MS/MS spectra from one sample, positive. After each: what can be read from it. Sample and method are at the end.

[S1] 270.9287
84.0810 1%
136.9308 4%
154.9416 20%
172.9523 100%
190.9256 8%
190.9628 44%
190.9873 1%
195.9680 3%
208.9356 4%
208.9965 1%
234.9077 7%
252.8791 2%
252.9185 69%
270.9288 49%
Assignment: Reads as inorganic or metal-containing ion. (p = 0.80). tR 4.1 min.

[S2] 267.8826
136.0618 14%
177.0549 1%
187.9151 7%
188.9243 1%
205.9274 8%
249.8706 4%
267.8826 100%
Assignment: Reads as inorganic or metal-containing ion. (p = 0.80). tR 4.1 min.

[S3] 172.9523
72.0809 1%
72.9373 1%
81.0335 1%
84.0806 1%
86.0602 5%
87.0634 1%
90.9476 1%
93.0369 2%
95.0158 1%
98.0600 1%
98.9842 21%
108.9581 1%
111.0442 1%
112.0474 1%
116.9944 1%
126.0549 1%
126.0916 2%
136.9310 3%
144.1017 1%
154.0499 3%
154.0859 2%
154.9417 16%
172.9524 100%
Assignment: Reads as iron adduct ion (FeC2H3N3O3+). This scan alone may not settle the call. (p = 0.82). tR 4.1 min.

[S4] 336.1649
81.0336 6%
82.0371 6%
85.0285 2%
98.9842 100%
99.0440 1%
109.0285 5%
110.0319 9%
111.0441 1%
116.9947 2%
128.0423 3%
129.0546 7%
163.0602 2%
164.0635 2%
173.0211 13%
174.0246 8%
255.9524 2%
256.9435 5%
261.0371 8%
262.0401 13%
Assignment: By mass alone: 129.0546 C6H9O3+, 81.0336 C5H5O+. tR 4.2 min.

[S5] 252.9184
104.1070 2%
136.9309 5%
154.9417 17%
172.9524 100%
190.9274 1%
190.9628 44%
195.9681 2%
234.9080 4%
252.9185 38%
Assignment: Reads as inorganic or metal-containing ion. (p = 0.80). tR 4.2 min.

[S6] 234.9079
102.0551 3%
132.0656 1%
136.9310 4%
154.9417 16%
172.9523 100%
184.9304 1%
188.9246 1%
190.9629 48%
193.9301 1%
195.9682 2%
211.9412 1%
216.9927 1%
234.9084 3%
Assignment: Reads as inorganic or metal-containing ion. (p = 0.80). tR 4.2 min.

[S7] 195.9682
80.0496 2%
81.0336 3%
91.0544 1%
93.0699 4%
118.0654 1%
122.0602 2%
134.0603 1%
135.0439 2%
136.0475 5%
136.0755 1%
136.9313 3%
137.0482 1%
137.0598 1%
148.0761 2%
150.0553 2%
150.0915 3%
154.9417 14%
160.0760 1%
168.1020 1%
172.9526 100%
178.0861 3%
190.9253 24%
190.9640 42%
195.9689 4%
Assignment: Reads as inorganic or metal-containing ion. This scan alone may not settle the call. (p = 0.78). tR 4.2 min.

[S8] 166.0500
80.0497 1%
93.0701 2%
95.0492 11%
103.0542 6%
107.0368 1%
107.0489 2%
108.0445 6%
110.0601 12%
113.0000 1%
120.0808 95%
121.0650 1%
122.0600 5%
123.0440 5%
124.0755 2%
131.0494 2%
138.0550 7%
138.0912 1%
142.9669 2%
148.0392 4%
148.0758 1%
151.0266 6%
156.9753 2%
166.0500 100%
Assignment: Likely formula C8H7NO3 ([M+H]+, ion C8H8NO3+). tR 4.2 min.

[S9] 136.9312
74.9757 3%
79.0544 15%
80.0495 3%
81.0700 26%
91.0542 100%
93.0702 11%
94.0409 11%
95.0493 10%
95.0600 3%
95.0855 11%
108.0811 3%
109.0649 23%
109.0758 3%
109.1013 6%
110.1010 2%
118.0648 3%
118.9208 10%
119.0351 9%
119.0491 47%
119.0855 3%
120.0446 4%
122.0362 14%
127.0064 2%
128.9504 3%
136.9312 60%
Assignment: Losses from the precursor: H2O to 118.9208. tR 4.3 min.

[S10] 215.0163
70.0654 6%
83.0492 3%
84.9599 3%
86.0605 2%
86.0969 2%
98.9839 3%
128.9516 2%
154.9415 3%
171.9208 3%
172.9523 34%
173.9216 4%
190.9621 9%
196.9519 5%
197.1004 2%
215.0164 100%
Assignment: Reads as inorganic or metal-containing ion. (p = 0.80). tR 4.3 min.

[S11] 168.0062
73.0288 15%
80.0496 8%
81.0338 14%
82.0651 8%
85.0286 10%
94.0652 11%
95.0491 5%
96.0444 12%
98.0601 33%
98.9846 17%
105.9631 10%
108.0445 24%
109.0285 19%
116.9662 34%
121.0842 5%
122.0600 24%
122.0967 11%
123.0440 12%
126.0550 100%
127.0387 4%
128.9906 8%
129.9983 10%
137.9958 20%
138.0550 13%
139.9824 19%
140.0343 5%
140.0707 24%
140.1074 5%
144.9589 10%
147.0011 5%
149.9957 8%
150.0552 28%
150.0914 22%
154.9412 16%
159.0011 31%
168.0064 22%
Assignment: Losses from the precursor: CH2O to 137.9958. By mass alone: 85.0286 C4H5O2+, 73.0288 C3H5O2+. tR 4.3 min.

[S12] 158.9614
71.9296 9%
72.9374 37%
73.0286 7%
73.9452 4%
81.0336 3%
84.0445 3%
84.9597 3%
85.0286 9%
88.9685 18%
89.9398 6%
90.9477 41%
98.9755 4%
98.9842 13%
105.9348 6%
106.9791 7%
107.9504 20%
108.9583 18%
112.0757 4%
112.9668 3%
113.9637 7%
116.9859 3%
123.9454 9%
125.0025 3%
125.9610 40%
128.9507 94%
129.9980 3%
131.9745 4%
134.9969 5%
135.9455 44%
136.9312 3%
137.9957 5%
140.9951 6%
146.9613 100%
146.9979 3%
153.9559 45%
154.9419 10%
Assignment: Reads as inorganic or metal-containing ion. (p = 0.80). tR 4.3 min.

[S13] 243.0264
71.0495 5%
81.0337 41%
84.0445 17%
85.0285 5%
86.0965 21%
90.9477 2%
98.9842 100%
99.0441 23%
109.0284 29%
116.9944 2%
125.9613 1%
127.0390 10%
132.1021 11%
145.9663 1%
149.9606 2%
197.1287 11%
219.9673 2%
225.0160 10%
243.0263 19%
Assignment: By mass alone: 109.0284 C6H5O2+, 99.0441 C5H7O2+, 85.0285 C4H5O2+, 84.0445 C4H6NO+, 81.0337 C5H5O+. Often a marker: 84.0445 (glutamate or glutamine fragment); isomers are possible. tR 4.3 min.

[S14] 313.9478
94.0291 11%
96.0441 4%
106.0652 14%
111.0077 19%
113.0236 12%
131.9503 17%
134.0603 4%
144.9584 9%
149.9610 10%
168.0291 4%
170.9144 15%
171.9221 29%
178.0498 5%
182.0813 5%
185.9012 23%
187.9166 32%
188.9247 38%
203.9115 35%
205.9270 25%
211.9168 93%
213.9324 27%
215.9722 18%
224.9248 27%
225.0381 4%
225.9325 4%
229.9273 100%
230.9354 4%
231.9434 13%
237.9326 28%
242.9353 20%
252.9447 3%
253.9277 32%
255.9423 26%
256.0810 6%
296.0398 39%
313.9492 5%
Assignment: Reads as inorganic or metal-containing ion. (p = 0.80). tR 4.4 min.

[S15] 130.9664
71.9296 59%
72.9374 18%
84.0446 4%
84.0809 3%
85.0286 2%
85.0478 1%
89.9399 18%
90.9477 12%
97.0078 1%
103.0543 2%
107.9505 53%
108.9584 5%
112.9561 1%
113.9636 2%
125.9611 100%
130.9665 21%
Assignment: Reads as inorganic or metal-containing ion. (p = 0.80). tR 4.4 min.

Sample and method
Source: Solanum lycopersicum
MS platform: Q Exactive
Material: Seedling
Extract: methanol-water (1:1)
Method: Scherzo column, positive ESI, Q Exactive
Time: 3 days post planting
Project: Tomato Endophyte Positive Mode
Tags: Tomato, Endophyte
Accession: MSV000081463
